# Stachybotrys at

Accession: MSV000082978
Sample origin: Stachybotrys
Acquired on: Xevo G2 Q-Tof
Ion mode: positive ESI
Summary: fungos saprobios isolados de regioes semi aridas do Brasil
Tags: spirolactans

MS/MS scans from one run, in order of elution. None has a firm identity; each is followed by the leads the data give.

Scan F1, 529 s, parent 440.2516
93.0695; 0.141 C7H9+ | 95.0863; 0.170 C7H11+ | 105.0703; 0.130 C8H9+ | 111.0248; 0.145 | 117.0701; 0.106 C9H9+ | 119.0867; 0.097 | 130.0489; 0.453 C5H8NO3+ | 131.0865; 0.126 | 147.1169; 0.122 C11H15+ | 293.1952; 0.156 | 338.2126; 0.141 | 380.2235; 1.000 C21H34NO3S+ (loss of C2H4O2) | 381.2282; 0.154 | 398.2287; 0.112
Interpretation: Tentative composition C23H38NO5S+.
Structure candidates for C23H37NO5S [M+H]+, most likely first: LTE4, CCCCCC=CCC=CC=CC=CC(SCC(N)C(=O)O)C(O)CCCC(=O)O: 25%; not listed: 75%

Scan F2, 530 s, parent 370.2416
69.0698; 0.043 C5H9+ | 122.0234; 0.066 C6H4NO2+ | 147.0435; 0.054 C9H7O2+ | 150.0547; 0.131 C8H8NO2+ | 161.0595; 0.087 C10H9O2+ | 178.0495; 1.000 C9H8NO3+ | 179.0535; 0.123 | 189.0902; 0.054 C12H13O2+ | 190.0499; 0.097 C10H8NO3+ | 204.0654; 0.107 C11H10NO3+ | 218.0795; 0.044 C12H12NO3+ | 232.0973; 0.076 C13H14NO3+ | 234.1121; 0.137 C13H16NO3+ | 368.2218; 0.116
Interpretation: [M+H]+ of C23H31NO3; a weak lead is Chartarutine B, CC(C)=CCCC(C)=CCCC(C)=CCc1c(O)cc2c(c1O)CNC2=O or something close to it.
Structure candidates for C23H31NO3 [M+H]+, most likely first: Chartarutine B, CC(C)=CCCC(C)=CCCC(C)=CCc1c(O)cc2c(c1O)CNC2=O: 24%; not listed: 76%

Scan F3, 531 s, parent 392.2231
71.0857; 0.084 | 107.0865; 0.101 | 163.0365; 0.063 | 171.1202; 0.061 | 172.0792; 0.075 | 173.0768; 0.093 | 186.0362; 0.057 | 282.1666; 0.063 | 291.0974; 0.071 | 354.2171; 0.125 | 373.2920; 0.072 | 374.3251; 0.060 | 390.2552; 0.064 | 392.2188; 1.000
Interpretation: Tentative composition C23H31NNaO3+. Another ion of the same compound would help confirm this.

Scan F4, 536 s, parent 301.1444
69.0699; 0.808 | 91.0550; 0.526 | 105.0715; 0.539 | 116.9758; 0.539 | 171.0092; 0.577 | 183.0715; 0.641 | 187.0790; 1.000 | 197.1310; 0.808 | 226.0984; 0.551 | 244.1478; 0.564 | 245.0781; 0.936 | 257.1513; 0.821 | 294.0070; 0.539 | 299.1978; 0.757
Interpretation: Tentative composition C16H22NaO4+.

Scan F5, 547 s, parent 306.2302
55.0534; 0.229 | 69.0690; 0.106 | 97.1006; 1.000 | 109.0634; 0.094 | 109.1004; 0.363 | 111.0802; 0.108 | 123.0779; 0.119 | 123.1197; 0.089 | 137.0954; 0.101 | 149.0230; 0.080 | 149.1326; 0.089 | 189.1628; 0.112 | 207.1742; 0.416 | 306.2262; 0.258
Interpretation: Ranked ion formulas (unconfirmed): C15H32NO5+ (69% of fragment height). Assuming C15H32NO5+: assigned ions: 207.1742 C14H23O+, 189.1628 C14H21+, 149.1326 C11H17+, 137.0954 C9H13O+, 111.0802 C7H11O+, 109.1004 C8H13+, 97.1006 C7H13+, 69.0690 C5H9+, 55.0534 C4H7+.

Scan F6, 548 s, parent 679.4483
147.1164; 0.251 C11H15+ | 187.1476; 0.511 C14H19+ | 189.1631; 0.287 C14H21+ | 201.1628; 0.329 C15H21+ | 203.1793; 0.428 C15H23+ | 205.1585; 0.459 C14H21O+ | 215.1784; 0.442 C16H23+ | 403.3327; 0.269 | 409.3465; 0.392 C29H45O+ | 421.3462; 1.000 C30H45O+ | 422.3481; 0.505 | 439.3561; 0.460 C30H47O2+ | 469.3663; 0.461 C31H49O3+ | 481.3676; 0.316 C32H49O3+
Interpretation: C38H63O10+; most likely C38H62O10 as [M+H]+. No structure assigned.

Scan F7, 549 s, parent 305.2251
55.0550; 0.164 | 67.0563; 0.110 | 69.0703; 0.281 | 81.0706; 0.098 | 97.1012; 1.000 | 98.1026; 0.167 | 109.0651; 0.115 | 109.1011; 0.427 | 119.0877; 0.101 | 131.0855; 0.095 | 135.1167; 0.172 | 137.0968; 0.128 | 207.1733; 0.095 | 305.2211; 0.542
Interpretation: Small ions: 137.0968 C9H13O+, 135.1167 C10H15+, 131.0855 C10H11+, 109.1011 C8H13+, 97.1012 C7H13+, 81.0706 C6H9+, 69.0703 C5H9+, 55.0550 C4H7+. Ranked ion formulas (unconfirmed): C18H29N2O2+ (68% of fragment height); C16H34O3P+ (68% of fragment height).

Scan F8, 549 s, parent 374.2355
73.0647; 0.323 C4H9O+ | 109.1016; 0.071 C8H13+ | 163.0379; 0.167 C9H7O3+ | 165.0541; 1.000 C9H9O3+ | 166.0572; 0.112 | 237.0907; 0.090 | 253.1214; 0.427 | 310.1779; 0.339 C20H24NO2+ (loss of C2H8O2) | 311.1873; 0.092 | 325.1786; 0.153 C21H25O3+ (loss of CH7NO) | 342.2049; 0.551 C21H28NO3+ (loss of CH4O) | 343.2070; 0.089 | 357.2387; 0.117 | 374.2315; 0.816 precursor
Interpretation: Tentative composition C22H32NO4+.

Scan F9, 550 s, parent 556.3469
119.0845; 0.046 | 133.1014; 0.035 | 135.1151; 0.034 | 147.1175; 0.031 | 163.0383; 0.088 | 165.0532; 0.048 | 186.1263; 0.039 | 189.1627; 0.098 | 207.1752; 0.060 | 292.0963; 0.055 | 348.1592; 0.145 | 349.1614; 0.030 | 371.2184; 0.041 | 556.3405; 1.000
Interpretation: Ranked ion formulas (unconfirmed): C36H46NO4+ (87% of fragment height). Assuming C36H46NO4+: fragments: 371.2184 C23H31O4+, 348.1592 C22H22NO3+, 292.0963 C18H14NO3+, 207.1752 C14H23O+, 189.1627 C14H21+, 186.1263 C13H16N+, 165.0532 C9H9O3+, 163.0383 C9H7O3+, 147.1175 C11H15+, 133.1014 C10H13+, 119.0845 C9H11+.

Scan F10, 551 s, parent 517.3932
107.0848; 0.235 C8H11+ | 133.1009; 0.359 C10H13+ | 145.1009; 0.415 C11H13+ | 189.1642; 0.267 C14H21+ | 201.1628; 0.222 C15H21+ | 205.1593; 0.310 C14H21O+ | 207.1740; 0.290 C14H23O+ | 215.1787; 0.267 C16H23+ | 409.3479; 0.421 C29H45O+ | 421.3454; 1.000 C30H45O+ (loss of C2H8O4) | 422.3465; 0.226 | 439.3526; 0.262 | 469.3649; 0.278 C31H49O3+ (loss of CH4O2) | 481.3643; 0.303 C32H49O3+ (loss of 2 H2O)
Interpretation: C32H53O5+; most likely C32H52O5 as [M+H]+. No structure assigned.

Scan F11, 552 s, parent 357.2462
81.0698; 0.066 C6H9+ | 123.1179; 0.042 | 163.0387; 0.209 C9H7O3+ | 165.0539; 1.000 C9H9O3+ | 166.0580; 0.114 | 328.1871; 0.040
Interpretation: C23H33O3+; most likely C23H32O3 as [M+H]+. No structure assigned.
Structure candidates for C23H32O3 [M+H]+, most likely first: CC(C)=CCCC(C)=CCCC(C)=CCc1c(O)cc(C)c(C=O)c1O: 6%; 1-Formylneogrifolin, CC(C)=CCCC(C)=CCCC(C)=CCc1c(C)c(C=O)cc(O)c1O: 5%; not listed: 89%

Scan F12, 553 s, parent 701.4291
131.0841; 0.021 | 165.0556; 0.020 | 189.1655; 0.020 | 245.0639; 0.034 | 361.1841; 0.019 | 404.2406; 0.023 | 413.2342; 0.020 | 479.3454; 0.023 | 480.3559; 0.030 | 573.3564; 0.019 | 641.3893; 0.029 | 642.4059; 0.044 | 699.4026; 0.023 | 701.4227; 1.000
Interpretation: Tentative composition C38H62NaO10+.

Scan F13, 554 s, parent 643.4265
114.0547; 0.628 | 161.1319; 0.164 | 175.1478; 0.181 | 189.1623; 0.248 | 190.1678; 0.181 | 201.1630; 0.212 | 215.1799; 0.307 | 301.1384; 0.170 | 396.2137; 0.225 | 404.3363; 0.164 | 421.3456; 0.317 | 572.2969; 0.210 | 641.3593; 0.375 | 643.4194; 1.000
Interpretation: Small ions: 161.1319 C12H17+, 114.0547 C5H8NO2+.

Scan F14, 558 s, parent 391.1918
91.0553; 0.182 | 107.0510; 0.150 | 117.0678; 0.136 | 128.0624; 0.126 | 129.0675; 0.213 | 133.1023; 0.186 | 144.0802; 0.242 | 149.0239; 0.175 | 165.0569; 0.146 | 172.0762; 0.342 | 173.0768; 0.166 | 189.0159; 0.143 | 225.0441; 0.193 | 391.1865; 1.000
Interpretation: The ion is C23H28NaO4+. Another ion of the same compound would help confirm this.

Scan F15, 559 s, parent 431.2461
123.1167; 0.041 C9H15+ | 133.1002; 0.043 C10H13+ | 135.0438; 0.041 C8H7O2+ | 163.0384; 1.000 C9H7O3+ | 164.0403; 0.067 | 179.0333; 0.070 C9H7O4+ | 191.1771; 0.056 | 353.2114; 0.067 C23H29O3+ (loss of C2H6O3) | 390.2022; 0.099 | 391.2000; 0.043 | 413.2301; 0.896 C25H33O5+ (loss of H2O) | 414.2361; 0.232 | 415.2334; 0.041 | 429.2249; 0.091
Interpretation: Likely Stachybotrysin B, CC(=O)OC1CCC2(C)C(CCC(C)C23Cc2c(O)cc(CO)c(C=O)c2O3)C1(C)C or a close isomer (C25H34O6, [M+H]+).
Structure candidates for C25H34O6 [M+H]+, most likely first: Stachybotrysin B, CC(=O)OC1CCC2(C)C(CCC(C)C23Cc2c(O)cc(CO)c(C=O)c2O3)C1(C)C: 24%; Myrothecisin C, CC(=O)OC1CC=C2C(CCC(C)C2(C)Cc2c(O)cc(CO)c(C=O)c2O)C1(C)C: 6%; Hongoquercin B, CC(=O)OC1CCC2(C)C3Cc4c(cc(C)c(C(=O)O)c4O)OC3(C)CCC2C1(C)C: 4%; CC(=O)OC1CCC2(C)C(CCC(C)C23Cc2c(cc(CO)c(C=O)c2O)O3)C1(C)C (in silico): 3%; not listed: 63%
